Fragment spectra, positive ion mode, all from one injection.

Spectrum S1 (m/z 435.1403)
moz 98.984 | abundance 2
moz 141.018 | abundance 2
moz 207.097 | abundance 3
moz 210.950 | abundance 2
moz 259.108 | abundance 100 | ann C14H15N2O3+
moz 330.077 | abundance 2
What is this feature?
Ion formula probably C20H23N2O9+. Confidence 0.66. Energy setting: 20.

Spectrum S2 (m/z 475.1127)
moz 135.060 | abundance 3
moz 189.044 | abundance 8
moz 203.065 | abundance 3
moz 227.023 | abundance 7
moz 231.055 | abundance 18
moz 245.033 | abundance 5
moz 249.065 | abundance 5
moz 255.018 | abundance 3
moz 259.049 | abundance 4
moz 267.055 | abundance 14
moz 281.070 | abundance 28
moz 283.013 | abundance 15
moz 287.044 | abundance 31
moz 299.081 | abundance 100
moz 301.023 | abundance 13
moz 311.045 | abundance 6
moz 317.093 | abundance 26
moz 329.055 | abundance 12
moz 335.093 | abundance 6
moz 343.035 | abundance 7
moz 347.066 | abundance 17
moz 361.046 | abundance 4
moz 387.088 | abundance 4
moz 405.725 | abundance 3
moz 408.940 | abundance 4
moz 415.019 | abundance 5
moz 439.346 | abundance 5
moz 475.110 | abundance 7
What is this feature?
Likely metal adduct ion. Confidence 0.71. Energy setting: 20.

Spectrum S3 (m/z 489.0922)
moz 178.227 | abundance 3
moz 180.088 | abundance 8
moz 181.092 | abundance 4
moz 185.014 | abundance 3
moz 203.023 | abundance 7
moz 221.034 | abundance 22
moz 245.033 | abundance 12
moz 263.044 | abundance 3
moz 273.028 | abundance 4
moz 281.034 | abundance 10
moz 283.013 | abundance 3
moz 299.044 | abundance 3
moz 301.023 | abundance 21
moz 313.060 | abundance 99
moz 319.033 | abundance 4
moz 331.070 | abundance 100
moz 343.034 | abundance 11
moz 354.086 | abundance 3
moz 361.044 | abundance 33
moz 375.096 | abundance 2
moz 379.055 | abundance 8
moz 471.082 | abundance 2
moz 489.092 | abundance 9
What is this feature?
Neutral losses: C6H10O4 to 343.034, C6H8O6 to 313.060. Energy setting: 20.

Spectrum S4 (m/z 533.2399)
moz 56.031 | abundance 3
moz 91.985 | abundance 5
moz 114.129 | abundance 5 | ann C7H16N+
moz 173.929 | abundance 5
moz 194.120 | abundance 3
moz 202.133 | abundance 5
moz 239.815 | abundance 4
moz 240.966 | abundance 5
moz 246.145 | abundance 10 | ann C10H20N3O4+
moz 257.051 | abundance 5 | ann C8H9N4O6+
moz 278.727 | abundance 5
moz 281.125 | abundance 7 | ann C12H17N4O4+
moz 288.102 | abundance 49
moz 335.223 | abundance 5
moz 350.029 | abundance 4
moz 357.087 | abundance 7 | ann C13H17N4O6S+
moz 402.146 | abundance 16 | ann C15H24N5O6S+
moz 412.219 | abundance 7 | ann C18H30N5O6+
moz 436.188 | abundance 13 | ann C16H30N5O7S+ loss of C5H7NO
moz 442.814 | abundance 5
moz 470.029 | abundance 5
moz 499.989 | abundance 5
moz 516.214 | abundance 5 | ann C21H34N5O8S+ loss of NH3
moz 527.378 | abundance 5
moz 533.240 | abundance 100 | ann C21H37N6O8S+ precursor
Annotation?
Likely formula C21H36N6O8S ([M+H]+, ion C21H37N6O8S+). Class: Polypeptides. Confidence 0.90. Energy setting: 20.

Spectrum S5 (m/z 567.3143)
moz 70.065 | abundance 13 | ann C4H8N+
moz 91.060 | abundance 2
moz 178.225 | abundance 4
moz 189.087 | abundance 19 | ann C7H13N2O4+
moz 204.973 | abundance 4 | ann C4HN2O8+
moz 269.785 | abundance 4
moz 286.140 | abundance 5 | ann C12H20N3O5+
moz 310.176 | abundance 67 | ann C15H24N3O4+
moz 311.181 | abundance 5
moz 355.197 | abundance 5 | ann C16H27N4O5+
moz 366.446 | abundance 4
moz 438.271 | abundance 4 | ann C21H36N5O5+
moz 474.821 | abundance 5
moz 542.384 | abundance 4
moz 563.257 | abundance 18
moz 563.511 | abundance 12
moz 563.760 | abundance 9
moz 567.314 | abundance 100 | ann C26H43N6O8+ precursor
Identity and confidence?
Likely formula C26H42N6O8 ([M+H]+, ion C26H43N6O8+). Class: Polypeptides. A better scan would help confirm this. Confidence 0.93. Energy setting: 20.
Possible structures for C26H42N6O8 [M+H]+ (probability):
NCCCCC(NC(=O)C(N)CCC(=O)O)C(=O)N1CCCC1C(=O)N1CCCC1C(=O)N1CCCC1C(=O)O (in silico) 10%
other 90%

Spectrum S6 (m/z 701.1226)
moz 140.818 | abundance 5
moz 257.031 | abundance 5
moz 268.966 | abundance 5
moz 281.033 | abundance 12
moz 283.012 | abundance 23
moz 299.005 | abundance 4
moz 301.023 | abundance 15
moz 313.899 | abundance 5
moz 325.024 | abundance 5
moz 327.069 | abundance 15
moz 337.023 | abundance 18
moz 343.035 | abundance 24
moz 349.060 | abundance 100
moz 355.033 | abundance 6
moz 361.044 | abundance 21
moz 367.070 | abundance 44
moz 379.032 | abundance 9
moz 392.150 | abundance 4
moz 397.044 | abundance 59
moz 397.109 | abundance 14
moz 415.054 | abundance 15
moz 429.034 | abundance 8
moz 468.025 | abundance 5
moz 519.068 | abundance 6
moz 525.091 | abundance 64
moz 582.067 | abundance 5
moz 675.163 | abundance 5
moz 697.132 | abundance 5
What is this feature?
Neutral losses: C6H8O6 to 525.091. Energy setting: 20.

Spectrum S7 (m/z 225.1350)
moz 67.055 | abundance 3
moz 70.065 | abundance 17 | ann C4H8N+
moz 71.049 | abundance 4
moz 72.081 | abundance 17 | ann C4H10N+
moz 80.050 | abundance 7 | ann C5H6N+
moz 85.029 | abundance 9 | ann C4H5O2+
moz 95.049 | abundance 3
moz 100.112 | abundance 7 | ann C6H14N+
moz 105.045 | abundance 7 | ann C6H5N2+
moz 112.087 | abundance 3
moz 114.103 | abundance 16 | ann C5H12N3+
moz 122.097 | abundance 100 | ann C8H12N+
moz 123.045 | abundance 2
moz 139.123 | abundance 6 | ann C8H15N2+ loss of C2H2N2O2
moz 143.118 | abundance 2
moz 147.092 | abundance 24 | ann C9H11N2+ loss of CH6N2O2
moz 158.988 | abundance 7
moz 164.119 | abundance 24 | ann C9H14N3+ loss of CH3NO2
moz 179.082 | abundance 3
moz 179.119 | abundance 2
moz 181.145 | abundance 31 | ann C9H17N4+ loss of CO2
moz 183.014 | abundance 5
moz 185.013 | abundance 9
moz 197.112 | abundance 3
moz 201.967 | abundance 4
moz 203.023 | abundance 11
moz 207.114 | abundance 2
moz 225.137 | abundance 4 | ann C10H17N4O2+ precursor
What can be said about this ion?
Likely formula C10H16N4O2 ([M+H]+, ion C10H17N4O2+). Confidence 0.70. Energy setting: 25.

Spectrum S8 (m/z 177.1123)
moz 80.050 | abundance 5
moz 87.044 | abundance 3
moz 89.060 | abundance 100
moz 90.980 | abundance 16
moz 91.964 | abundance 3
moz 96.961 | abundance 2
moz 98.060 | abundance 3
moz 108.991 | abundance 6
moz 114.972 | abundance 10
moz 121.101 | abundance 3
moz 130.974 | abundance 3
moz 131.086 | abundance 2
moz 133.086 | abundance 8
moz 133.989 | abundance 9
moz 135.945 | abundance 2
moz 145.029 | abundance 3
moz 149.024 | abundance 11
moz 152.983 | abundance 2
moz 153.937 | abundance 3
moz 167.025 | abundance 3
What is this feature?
The ion at 89.060 would be the monomer if this is a proton-bound dimer. Tentative formulas, best first: C8H17O4+, score 0.11. Low-mass fragments fit 133.086 C6H13O3+, 89.060 C4H9O2+. Energy setting: 20.

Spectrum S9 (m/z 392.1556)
moz 56.049 | abundance 2
moz 56.965 | abundance 6
moz 70.065 | abundance 8
moz 73.028 | abundance 2
moz 84.044 | abundance 3
moz 84.081 | abundance 15
moz 85.029 | abundance 7 | ann C4H5O2+
moz 95.013 | abundance 7 | ann C5H3O2+
moz 107.049 | abundance 2
moz 114.066 | abundance 2
moz 120.044 | abundance 5
moz 122.036 | abundance 5
moz 129.102 | abundance 4
moz 137.060 | abundance 100 | ann C8H9O2+
moz 141.018 | abundance 2
moz 144.981 | abundance 3
moz 151.075 | abundance 3
moz 178.226 | abundance 4
moz 198.091 | abundance 6 | ann C13H12NO+
moz 199.999 | abundance 2
moz 216.102 | abundance 5 | ann C13H14NO2+
moz 232.028 | abundance 4
moz 236.955 | abundance 2
Which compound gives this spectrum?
Likely formula C16H22O10 ([M+NH4]+, ion C16H26NO10+). Confidence 0.78. Energy setting: 60.

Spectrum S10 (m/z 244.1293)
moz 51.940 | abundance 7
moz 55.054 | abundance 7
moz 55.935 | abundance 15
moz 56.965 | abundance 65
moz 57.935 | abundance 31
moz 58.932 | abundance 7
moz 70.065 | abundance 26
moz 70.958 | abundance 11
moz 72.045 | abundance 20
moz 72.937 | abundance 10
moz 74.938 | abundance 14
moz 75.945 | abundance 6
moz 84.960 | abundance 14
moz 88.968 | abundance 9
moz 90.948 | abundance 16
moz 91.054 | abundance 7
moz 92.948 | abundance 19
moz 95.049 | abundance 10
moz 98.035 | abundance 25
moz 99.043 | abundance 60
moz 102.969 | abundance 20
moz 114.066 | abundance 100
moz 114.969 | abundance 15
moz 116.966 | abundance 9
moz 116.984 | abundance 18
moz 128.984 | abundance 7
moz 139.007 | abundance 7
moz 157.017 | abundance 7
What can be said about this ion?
Low-mass fragments fit 114.066 C4H8N3O+, 98.035 C3H4N3O+, 95.049 C6H7O+, 91.054 C7H7+, 72.045 C3H6NO+, 70.065 C4H8N+, 55.054 C4H7+. Energy setting: 80.

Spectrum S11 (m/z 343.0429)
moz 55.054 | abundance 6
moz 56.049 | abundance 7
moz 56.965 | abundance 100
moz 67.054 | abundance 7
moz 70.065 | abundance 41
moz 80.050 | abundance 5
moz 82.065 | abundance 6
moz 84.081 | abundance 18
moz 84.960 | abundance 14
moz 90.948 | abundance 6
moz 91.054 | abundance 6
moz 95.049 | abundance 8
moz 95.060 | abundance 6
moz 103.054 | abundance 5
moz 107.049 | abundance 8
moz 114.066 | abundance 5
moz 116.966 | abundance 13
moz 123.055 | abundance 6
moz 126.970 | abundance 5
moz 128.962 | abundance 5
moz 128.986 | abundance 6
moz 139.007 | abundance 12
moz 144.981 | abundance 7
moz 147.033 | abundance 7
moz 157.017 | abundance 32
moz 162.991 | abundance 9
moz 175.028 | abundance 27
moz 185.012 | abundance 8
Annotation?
Low-mass fragments fit 114.066 C4H8N3O+, 107.049 C7H7O+, 103.054 C8H7+, 95.060 C5H7N2+, 95.049 C6H7O+, 91.054 C7H7+, 84.081 C5H10N+, 82.065 C5H8N+, 80.050 C5H6N+, 70.065 C4H8N+, 67.054 C5H7+, 56.049 C3H6N+, 55.054 C4H7+. Energy setting: 80.

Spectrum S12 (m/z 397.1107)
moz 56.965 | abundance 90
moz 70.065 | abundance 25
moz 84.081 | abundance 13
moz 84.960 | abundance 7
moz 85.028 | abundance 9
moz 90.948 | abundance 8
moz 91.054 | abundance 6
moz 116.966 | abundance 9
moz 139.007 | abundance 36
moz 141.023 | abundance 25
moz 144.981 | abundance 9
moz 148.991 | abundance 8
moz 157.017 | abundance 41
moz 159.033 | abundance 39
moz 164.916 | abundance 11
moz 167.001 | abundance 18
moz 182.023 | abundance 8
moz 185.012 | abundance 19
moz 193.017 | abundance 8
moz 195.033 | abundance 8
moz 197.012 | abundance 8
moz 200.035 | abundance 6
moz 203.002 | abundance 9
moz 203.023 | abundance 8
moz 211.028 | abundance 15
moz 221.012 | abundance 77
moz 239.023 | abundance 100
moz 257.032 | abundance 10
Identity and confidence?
Low-mass fragments fit 91.054 C7H7+, 85.028 C4H5O2+, 84.081 C5H10N+, 70.065 C4H8N+. Energy setting: 80.

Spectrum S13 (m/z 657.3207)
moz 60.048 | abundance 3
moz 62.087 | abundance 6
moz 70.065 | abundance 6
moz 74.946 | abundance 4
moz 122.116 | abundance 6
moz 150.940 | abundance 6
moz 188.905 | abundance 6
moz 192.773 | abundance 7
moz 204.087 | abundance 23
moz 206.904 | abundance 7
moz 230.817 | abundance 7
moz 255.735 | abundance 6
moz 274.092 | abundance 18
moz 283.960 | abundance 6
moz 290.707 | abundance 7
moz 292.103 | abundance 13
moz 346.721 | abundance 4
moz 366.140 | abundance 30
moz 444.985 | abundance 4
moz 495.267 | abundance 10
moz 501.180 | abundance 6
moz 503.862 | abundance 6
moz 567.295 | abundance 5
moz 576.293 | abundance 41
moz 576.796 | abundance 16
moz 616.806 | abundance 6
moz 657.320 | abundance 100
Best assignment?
Neutral losses: C6H10O5 to 495.267. Low-mass fragments fit 70.065 C4H8N+. Energy setting: 15.

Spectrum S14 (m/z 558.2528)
moz 70.065 | abundance 30 | ann C4H8N+
moz 126.980 | abundance 5
moz 132.066 | abundance 7 | ann C5H10NO3+
moz 148.001 | abundance 6
moz 155.082 | abundance 10 | ann C7H11N2O2+
moz 173.093 | abundance 7 | ann C7H13N2O3+
moz 176.969 | abundance 6
moz 178.225 | abundance 11
moz 193.070 | abundance 6 | ann C7H13O6+
moz 201.087 | abundance 11 | ann C8H13N2O4+
moz 207.802 | abundance 6
moz 208.939 | abundance 6
moz 229.119 | abundance 100 | ann C10H17N2O4+
moz 233.968 | abundance 4
moz 286.141 | abundance 35 | ann C12H20N3O5+
moz 292.726 | abundance 6
moz 387.183 | abundance 5
moz 410.807 | abundance 6
moz 431.759 | abundance 6
moz 435.192 | abundance 9
moz 444.197 | abundance 16 | ann C19H30N3O9+
moz 483.721 | abundance 7
moz 492.725 | abundance 34
moz 493.225 | abundance 14 | ann C18H33N6O10+ loss of C4H3N
moz 493.872 | abundance 6
moz 514.733 | abundance 7
moz 543.246 | abundance 6
moz 558.253 | abundance 85 | ann C22H36N7O10+ precursor
Which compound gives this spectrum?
Ion formula probably C22H36N7O10+. Confidence 0.69. Energy setting: 20.

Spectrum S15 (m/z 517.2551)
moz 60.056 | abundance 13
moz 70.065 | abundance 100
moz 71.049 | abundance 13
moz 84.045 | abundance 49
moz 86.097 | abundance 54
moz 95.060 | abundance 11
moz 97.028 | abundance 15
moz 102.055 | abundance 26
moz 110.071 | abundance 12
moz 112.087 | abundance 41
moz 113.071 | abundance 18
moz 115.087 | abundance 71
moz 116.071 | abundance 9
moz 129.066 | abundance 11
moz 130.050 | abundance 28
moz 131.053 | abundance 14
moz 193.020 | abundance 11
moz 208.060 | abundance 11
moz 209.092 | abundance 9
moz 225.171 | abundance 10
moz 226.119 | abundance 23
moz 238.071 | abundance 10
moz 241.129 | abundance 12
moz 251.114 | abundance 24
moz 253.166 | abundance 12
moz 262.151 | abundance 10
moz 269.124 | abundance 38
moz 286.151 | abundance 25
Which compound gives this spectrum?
Low-mass fragments fit 130.050 C5H8NO3+, 129.066 C5H9N2O2+, 116.071 C5H10NO2+, 115.087 C5H11N2O+, 113.071 C5H9N2O+, 112.087 C5H10N3+, 110.071 C5H8N3+, 102.055 C4H8NO2+, 97.028 C5H5O2+, 95.060 C5H7N2+, 86.097 C5H12N+, 84.045 C4H6NO+, 71.049 C4H7O+, 70.065 C4H8N+. Energy setting: 50.

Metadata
Source given for the study: Homo sapiens
Title: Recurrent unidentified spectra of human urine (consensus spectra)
